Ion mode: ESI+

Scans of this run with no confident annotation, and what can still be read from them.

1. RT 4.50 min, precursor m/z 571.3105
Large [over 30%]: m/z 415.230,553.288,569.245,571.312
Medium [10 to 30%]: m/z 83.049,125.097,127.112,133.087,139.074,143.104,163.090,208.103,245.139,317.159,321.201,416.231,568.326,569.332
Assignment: Low-mass fragments fit 83.049 C5H7O+. No confident formula. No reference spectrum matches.

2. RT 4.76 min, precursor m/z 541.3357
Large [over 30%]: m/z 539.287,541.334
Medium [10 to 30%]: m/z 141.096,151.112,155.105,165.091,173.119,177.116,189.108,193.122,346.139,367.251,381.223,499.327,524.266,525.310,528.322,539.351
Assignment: Tentative composition C27H50NaO9+. This ion alone may not settle the call.

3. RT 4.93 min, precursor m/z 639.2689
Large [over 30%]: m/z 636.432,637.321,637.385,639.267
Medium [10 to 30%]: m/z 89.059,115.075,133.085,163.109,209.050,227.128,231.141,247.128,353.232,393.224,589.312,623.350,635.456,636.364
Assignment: Low-mass fragments fit 115.075 C6H11O2+, 89.059 C4H9O2+. No confident formula. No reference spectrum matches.
